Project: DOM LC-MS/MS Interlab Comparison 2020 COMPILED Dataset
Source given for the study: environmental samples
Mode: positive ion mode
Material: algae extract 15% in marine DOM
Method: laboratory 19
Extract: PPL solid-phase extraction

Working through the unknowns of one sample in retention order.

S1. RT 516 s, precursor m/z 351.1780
strong (>30%): 351.1781 [precursor]
medium (5-30%): 333.2059 333.1698 319.2380 319.1541 301.1434 291.1592 [C17H23O4+ (H5NaO2 lost)] 273.1487 [C17H21O3+ (H7NaO3 lost)] 259.1329 [C16H19O3+ (CH9NaO3 lost)] 245.1172 [C15H17O3+] 241.1223 [C16H17O2+] 231.1380 [C15H19O2+] 202.0777 135.0804 [C9H11O+] 123.0804 121.1011 109.1011 [C8H13+] 109.0648 [C7H9O+] 107.0855 [C8H11+] 97.0648 [C6H9O+] 95.0855 [C7H11+] 93.0698 [C7H9+]
Annotation: C17H28NaO6+; most likely C17H28O6 as [M+Na]+. No structure assigned. This ion alone may not settle the call. Estimated probability 0.81.

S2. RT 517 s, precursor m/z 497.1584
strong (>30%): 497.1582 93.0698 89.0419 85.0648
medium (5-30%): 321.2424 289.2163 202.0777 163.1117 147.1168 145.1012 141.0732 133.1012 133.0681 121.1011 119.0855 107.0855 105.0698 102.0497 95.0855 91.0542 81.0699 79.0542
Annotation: Low-mass fragments fit 163.1117 C11H15O+, 147.1168 C11H15+, 145.1012 C11H13+, 133.1012 C10H13+, 119.0855 C9H11+, 107.0855 C8H11+, 105.0698 C8H9+, 95.0855 C7H11+, 93.0698 C7H9+, 91.0542 C7H7+, 85.0648 C5H9O+, 81.0699 C6H9+, 79.0542 C6H7+. Formula candidates: C22H29N2O9S+ 0.33.

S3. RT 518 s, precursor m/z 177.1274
strong (>30%): 177.1274 [precursor] 149.0233
medium (5-30%): 159.1168 [C12H15+ (H2O lost)] 149.1325 [C11H17+ (CO lost)] 149.0960 [C10H13O+ (C2H4 lost)] 135.1168 [C10H15+ (C2H2O lost)] 135.0804 [C9H11O+ (C3H6 lost)] 133.1011 [C10H13+ (C2H4O lost)] 131.0855 [C10H11+ (C2H6O lost)] 121.1011 119.0855 [C9H11+ (C3H6O lost)] 107.0855 [C8H11+ (C4H6O lost)] 93.0699 [C7H9+ (C5H8O lost)] 81.0699 [C6H9+ (C6H8O lost)]
weak (<5%): 121.0648 117.0699 [C9H9+ (C3H8O lost)] 105.0699 [C8H9+ (C4H8O lost)] 97.0648 95.0855 [C7H11+ (C5H6O lost)] 91.0542 [C7H7+ (C5H10O lost)] 79.0542 [C6H7+ (C6H10O lost)] 43.0178
Annotation: Composition C12H17O+; not identified further. Estimated probability 1.00.

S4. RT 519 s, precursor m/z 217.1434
strong (>30%): 203.1277 [C10H19O4+ (CH2 lost)] 125.0960 [C8H13O+ (C3H8O3 lost)] 97.1011 [C7H13+]
medium (5-30%): 185.1172 [C10H17O3+ (CH4O lost)] 157.1223 [C9H17O2+ (piece *CCCCCCCC(=O)OC)] 153.0910 [C9H13O2+ (C2H8O2 lost)] 135.0804 [C9H11O+ (C2H10O3 lost)] 107.0855 [C8H11+] 93.0699 [C7H9+] 83.0855 [C6H11+] 67.0542 [C5H7+] 55.0542 [C4H7+]
weak (<5%): 202.0777 171.1015 81.0699 [C6H9+] 79.0542 69.0699 69.0335 [C4H5O+]
Annotation: Likely Dimethyl azelate, COC(=O)CCCCCCCC(=O)OC (C11H20O4, [M+H]+). Likely class: Fatty Acyls. Estimated probability 0.71.
Chance of each structure for C11H20O4 [M+H]+: Dimethyl azelate, COC(=O)CCCCCCCC(=O)OC (0.71); 10-Methoxy-10-oxodecanoic acid, COC(=O)CCCCCCCCC(=O)O (0.04); not listed (0.25)

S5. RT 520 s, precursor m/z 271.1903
strong (>30%): 239.1642 [C14H23O3+ (CH4O lost)] 221.1536 [C14H21O2+ (CH6O2 lost)] 175.1481 [C13H19+ (C2H8O4 lost)] 88.0757 57.0699 [C4H9+]
medium (5-30%): 211.1693 [C13H23O2+ (C2H4O2 lost)] 211.1118 203.1430 [C14H19O+ (CH8O3 lost)] 202.0777 179.1067 149.1325 [C11H17+] 133.1012 [C10H13+] 123.0804 121.1011 119.0855 [C9H11+] 113.0597 [C6H9O2+] 109.1011 [C8H13+] 97.0648 [C6H9O+] 95.0855 [C7H11+] 89.0790 81.0699 [C6H9+] 71.0855 [C5H11+]
Annotation: C15H27O4+; most likely C15H26O4 as [M+H]+. No structure assigned. Estimated probability 0.86.

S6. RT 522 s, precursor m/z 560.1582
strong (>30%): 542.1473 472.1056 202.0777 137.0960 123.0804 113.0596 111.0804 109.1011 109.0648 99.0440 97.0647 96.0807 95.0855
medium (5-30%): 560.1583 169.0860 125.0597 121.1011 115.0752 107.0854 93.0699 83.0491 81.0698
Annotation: Precursor loses H2O to 542.1473. Formula candidates: C27H30NO10S+ 0.82. If right, neutral C27H29NO10S, [M+H]+. Under C27H30NO10S+: fragments: 542.1473 C27H28NO9S+, 472.1056 C23H22NO8S+, 169.0860 C9H13O3+, 137.0960 C9H13O+, 125.0597 C7H9O2+, 115.0752 C6H11O2+, 113.0596 C6H9O2+, 111.0804 C7H11O+, 109.1011 C8H13+, 109.0648 C7H9O+, 107.0854 C8H11+, 99.0440 C5H7O2+, 97.0647 C6H9O+, 96.0807 C6H10N+, 95.0855 C7H11+, 93.0699 C7H9+, 83.0491 C5H7O+, 81.0698 C6H9+.

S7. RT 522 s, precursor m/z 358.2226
strong (>30%): 309.1697 [C17H25O5+ (CH7NO lost)] 291.1954 291.1591 [C17H23O4+ (CH9NO2 lost)] 225.1122 [C12H17O4+] 207.1016 202.0777 165.0910 [C10H13O2+] 95.0855 [C7H11+] 57.0699 [C4H9+]
medium (5-30%): 340.3210 323.1854 [C18H27O5+ (H2O + NH3 lost)] 273.1852 263.2006 [C17H27O2+ (CH5NO4 lost)] 179.1066 [C11H15O2+] 123.0804 113.0597 [C6H9O2+] 109.1011 [C8H13+] 109.0648 [C7H9O+] 107.0855 [C8H11+] 99.0440 [C5H7O2+] 97.0648 [C6H9O+] 85.0284 [C4H5O2+]
Annotation: Tentative composition C18H32NO6+. Estimated probability 0.56.

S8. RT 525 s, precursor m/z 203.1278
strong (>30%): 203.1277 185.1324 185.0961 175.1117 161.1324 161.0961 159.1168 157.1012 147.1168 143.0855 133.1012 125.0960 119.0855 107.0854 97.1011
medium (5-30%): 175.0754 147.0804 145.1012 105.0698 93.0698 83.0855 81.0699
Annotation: C10H19O4+; most likely C10H18O4 as [M+H]+. No structure assigned.

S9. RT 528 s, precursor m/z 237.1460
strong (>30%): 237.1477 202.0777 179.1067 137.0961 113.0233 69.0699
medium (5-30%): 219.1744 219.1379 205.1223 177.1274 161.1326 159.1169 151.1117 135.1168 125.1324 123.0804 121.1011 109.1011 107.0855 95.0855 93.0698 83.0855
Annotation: Low-mass fragments fit 125.1324 C9H17+, 109.1011 C8H13+, 95.0855 C7H11+, 83.0855 C6H11+, 69.0699 C5H9+.

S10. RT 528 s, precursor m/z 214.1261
strong (>30%): 201.1485 137.1325 [C10H17+ (CH3NOS lost)] 103.0041 102.0008 [C3H4NOS+] 95.0855 [C7H11+] 81.0699 [C6H9+] 57.0699 [C4H9+]
medium (5-30%): 202.0777 187.1118 159.1168 155.1431 [C10H19O+ (CHNS lost)] 147.1168 [C11H15+ (H5NOS lost)] 123.0804 121.1012 107.0855 [C8H11+] 103.0002 97.1012 [C7H13+] 97.0648 [C6H9O+] 83.0855 [C6H11+] 72.0889 71.0855 [C5H11+] 58.0733
Annotation: C11H20NOS+; most likely C11H19NOS as [M+H]+. No structure assigned. Estimated probability 0.78.

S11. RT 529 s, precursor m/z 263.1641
strong (>30%): 263.1641 [precursor] 202.0777
medium (5-30%): 245.1536 [C16H21O2+ (H2O lost)] 231.1380 [C15H19O2+ (CH4O lost)] 231.1015 217.1586 [C15H21O+ (CH2O2 lost)] 203.1430 [C14H19O+ (C2H4O2 lost)] 203.1067 [C13H15O2+ (C3H8O lost)] 189.1274 [C13H17O+ (C3H6O2 lost)] 189.0909 [C12H13O2+ (C4H10O lost)] 175.1118 [C12H15O+ (C4H8O2 lost)] 161.0960 [C11H13O+] 149.0597 [C9H9O2+] 147.1168 [C11H15+] 133.1012 [C10H13+] 123.0804 121.1011 119.0855 [C9H11+] 109.1011 [C8H13+] 107.0855 [C8H11+] 95.0855 [C7H11+] 93.0698 [C7H9+]
Annotation: Composition C16H23O3+; not identified further. Estimated probability 1.00.

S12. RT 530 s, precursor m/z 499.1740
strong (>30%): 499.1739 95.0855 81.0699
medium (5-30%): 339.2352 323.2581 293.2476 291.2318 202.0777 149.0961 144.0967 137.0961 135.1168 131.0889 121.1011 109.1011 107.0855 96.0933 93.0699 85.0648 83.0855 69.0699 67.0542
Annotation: Low-mass fragments fit 149.0961 C10H13O+, 137.0961 C9H13O+, 135.1168 C10H15+, 109.1011 C8H13+, 107.0855 C8H11+, 95.0855 C7H11+, 93.0699 C7H9+, 85.0648 C5H9O+, 83.0855 C6H11+, 81.0699 C6H9+, 69.0699 C5H9+, 67.0542 C5H7+.

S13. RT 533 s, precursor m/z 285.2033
strong (>30%): 285.2036 [precursor] 189.1638 [C14H21+ (H9NaO4 lost)]
medium (5-30%): 249.1849 207.1743 [C14H23O+ (H7NaO3 lost)] 202.0777 147.1168 [C11H15+] 135.1168 [C10H15+] 133.1012 [C10H13+] 123.1168 [C9H15+] 123.0804 111.0804 [C7H11O+] 109.1011 [C8H13+] 107.0855 [C8H11+] 97.0648 [C6H9O+] 95.0855 [C7H11+] 93.0698 [C7H9+] 85.0648 [C5H9O+] 83.0855 [C6H11+] 81.0699 [C6H9+] 69.0699 [C5H9+] 67.0542 [C5H7+] 57.0335 [C3H5O+]
Annotation: [M+Na]+ of C14H30O4; best candidate, uncertain: 2-[2-(2-octoxyethoxy)ethoxy]ethanol, CCCCCCCCOCCOCCOCCO. This ion alone may not settle the call. Estimated probability 0.51.

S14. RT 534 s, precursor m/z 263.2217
strong (>30%): 89.0597 71.0855 [C5H11+] 57.0699 [C4H9+]
medium (5-30%): 245.1535 231.1380 203.1430 203.1066 202.0777 151.0965 [C6H15O4+] 133.0859 130.0862 123.0804 59.0492 [C3H7O+]
weak (<5%): 231.1015 207.1016 189.1274 175.1117 121.1011 107.0855 [C8H11+] 107.0702 [C4H11O3+] 95.0855 [C7H11+] 69.0699 [C5H9+]
Annotation: Tentatively 2-[2-(2-octoxyethoxy)ethoxy]ethanol, CCCCCCCCOCCOCCOCCO or a related isomer (C14H30O4, [M+H]+). Likely class: Organooxygen compounds. Estimated probability 0.51.
Chance of each structure for C14H30O4 [M+H]+: 2-[2-(2-octoxyethoxy)ethoxy]ethanol, CCCCCCCCOCCOCCOCCO (0.37); not listed (0.63)

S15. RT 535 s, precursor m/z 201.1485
strong (>30%): 201.1486 [precursor] 183.1169 173.1325 173.0961 159.1168 159.0805 145.1011 137.1325 [C10H17+ (CH2O2 + H2O lost)] 131.0854 [C10H11+ (CH10O3 lost)] 123.0803 105.0699 [C8H9+ (C3H12O3 lost)] 97.0647 [C6H9O+] 95.0855 [C7H11+] 81.0699 [C6H9+] 57.0335 [C3H5O+]
medium (5-30%): 186.1038 157.1014 147.1167 [C11H15+ (3 H2O lost)] 119.0854 [C9H11+ (C2H10O3 lost)] 109.1011 [C8H13+ (C3H8O3 lost)] 109.0647 [C7H9O+ (C4H12O2 lost)] 57.0699 [C4H9+]
Annotation: C11H21O3+; most likely C11H20O3 as [M+H]+. No structure assigned. Estimated probability 0.81.
